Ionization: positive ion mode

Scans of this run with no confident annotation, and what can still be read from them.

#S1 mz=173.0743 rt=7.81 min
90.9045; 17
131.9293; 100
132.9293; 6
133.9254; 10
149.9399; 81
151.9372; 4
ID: Reads as inorganic or metal-containing ion. (p = 0.80)

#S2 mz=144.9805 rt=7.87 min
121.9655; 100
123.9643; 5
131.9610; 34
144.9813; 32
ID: Reads as inorganic or metal-containing ion. (p = 0.80)

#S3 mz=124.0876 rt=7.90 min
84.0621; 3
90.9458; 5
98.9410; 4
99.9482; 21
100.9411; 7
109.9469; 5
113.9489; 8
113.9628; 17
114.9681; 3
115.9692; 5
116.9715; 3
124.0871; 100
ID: Reads as inorganic or metal-containing ion. A better scan would help confirm this. (p = 0.75)

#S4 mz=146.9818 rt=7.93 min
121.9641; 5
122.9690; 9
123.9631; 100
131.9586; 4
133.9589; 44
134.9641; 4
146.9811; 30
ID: Reads as inorganic or metal-containing ion. (p = 0.80)

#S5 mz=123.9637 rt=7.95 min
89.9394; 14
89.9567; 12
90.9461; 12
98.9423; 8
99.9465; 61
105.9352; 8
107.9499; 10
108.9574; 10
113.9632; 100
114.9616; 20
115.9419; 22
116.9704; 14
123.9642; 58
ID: Reads as inorganic or metal-containing ion. (p = 0.80)

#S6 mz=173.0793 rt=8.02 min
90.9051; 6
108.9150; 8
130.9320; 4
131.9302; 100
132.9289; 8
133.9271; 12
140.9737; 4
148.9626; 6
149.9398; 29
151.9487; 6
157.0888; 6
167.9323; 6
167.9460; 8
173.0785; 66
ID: Reads as inorganic or metal-containing ion. (p = 0.80)

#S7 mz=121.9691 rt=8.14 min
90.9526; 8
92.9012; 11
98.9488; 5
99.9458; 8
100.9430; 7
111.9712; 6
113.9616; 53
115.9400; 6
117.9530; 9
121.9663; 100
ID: Reads as inorganic or metal-containing ion. (p = 0.80)

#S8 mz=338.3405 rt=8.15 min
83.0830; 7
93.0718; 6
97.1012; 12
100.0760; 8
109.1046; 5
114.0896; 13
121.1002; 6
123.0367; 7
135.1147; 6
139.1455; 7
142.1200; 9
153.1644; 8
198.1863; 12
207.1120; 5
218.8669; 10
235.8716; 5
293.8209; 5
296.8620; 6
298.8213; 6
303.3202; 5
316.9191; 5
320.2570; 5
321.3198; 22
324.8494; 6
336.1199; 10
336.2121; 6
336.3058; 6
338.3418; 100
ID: Composition C22H44NO+; not identified further. A better scan would help confirm this.

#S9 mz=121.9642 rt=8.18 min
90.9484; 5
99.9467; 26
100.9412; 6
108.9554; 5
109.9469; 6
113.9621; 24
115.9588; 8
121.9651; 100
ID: Reads as inorganic or metal-containing ion. (p = 0.80)

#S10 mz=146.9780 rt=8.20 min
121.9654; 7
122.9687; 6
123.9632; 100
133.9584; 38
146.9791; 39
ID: Reads as inorganic or metal-containing ion. (p = 0.80)

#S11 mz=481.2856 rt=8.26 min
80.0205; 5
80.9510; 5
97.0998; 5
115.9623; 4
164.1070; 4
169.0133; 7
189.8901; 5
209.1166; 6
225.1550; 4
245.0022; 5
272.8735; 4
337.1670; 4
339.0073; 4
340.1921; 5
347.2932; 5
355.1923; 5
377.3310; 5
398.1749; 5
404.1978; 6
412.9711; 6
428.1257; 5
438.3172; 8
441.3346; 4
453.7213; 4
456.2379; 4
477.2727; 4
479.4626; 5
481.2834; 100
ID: Ion formula probably C28H43NaO3P+. Another ion of the same compound would help confirm this.

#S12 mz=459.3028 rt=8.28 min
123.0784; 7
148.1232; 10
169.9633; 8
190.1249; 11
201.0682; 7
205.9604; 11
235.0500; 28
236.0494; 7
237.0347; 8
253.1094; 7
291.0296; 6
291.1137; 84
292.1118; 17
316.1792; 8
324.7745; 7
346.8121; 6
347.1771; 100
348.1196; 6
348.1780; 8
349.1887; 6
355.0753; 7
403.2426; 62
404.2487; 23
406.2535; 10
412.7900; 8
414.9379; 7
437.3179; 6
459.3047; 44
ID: Ion formula probably C28H44O3P+. A better scan would help confirm this. (p = 0.72).
Annotated peaks: 291.1137 = C16H20O3P+ (loss of C12H24); 347.1771 = C20H28O3P+ (loss of C8H16); 459.3047 = precursor

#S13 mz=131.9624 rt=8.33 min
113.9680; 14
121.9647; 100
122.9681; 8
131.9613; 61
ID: Reads as inorganic or metal-containing ion. (p = 0.80)

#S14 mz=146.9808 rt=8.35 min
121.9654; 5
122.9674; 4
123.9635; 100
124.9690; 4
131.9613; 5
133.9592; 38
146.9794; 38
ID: Reads as inorganic or metal-containing ion. (p = 0.80)

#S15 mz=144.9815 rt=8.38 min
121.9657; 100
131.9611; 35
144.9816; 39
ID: Reads as inorganic or metal-containing ion. (p = 0.80)

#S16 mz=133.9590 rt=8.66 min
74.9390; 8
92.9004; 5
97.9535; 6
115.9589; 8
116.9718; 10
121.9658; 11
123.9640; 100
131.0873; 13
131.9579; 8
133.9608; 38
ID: Reads as inorganic or metal-containing ion. (p = 0.80)

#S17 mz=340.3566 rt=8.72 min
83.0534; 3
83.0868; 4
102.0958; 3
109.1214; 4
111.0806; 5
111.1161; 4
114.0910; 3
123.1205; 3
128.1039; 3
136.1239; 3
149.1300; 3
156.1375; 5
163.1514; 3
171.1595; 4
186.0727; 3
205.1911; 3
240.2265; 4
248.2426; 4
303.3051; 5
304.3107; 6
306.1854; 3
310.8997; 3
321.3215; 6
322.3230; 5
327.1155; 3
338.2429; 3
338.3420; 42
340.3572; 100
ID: Ion formula probably C22H46NO+. A better scan would help confirm this.

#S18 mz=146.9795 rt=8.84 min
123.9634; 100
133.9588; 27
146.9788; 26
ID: Reads as inorganic or metal-containing ion. (p = 0.80)

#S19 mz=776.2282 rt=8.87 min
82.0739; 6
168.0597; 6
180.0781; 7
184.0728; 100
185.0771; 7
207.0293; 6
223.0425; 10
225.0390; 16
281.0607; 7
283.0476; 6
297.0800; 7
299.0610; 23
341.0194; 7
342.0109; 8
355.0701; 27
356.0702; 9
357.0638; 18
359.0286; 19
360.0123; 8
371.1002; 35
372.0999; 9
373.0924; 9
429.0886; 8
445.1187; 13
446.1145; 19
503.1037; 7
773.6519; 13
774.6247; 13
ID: Reads as siloxane background ion. A better scan would help confirm this. (p = 0.93)
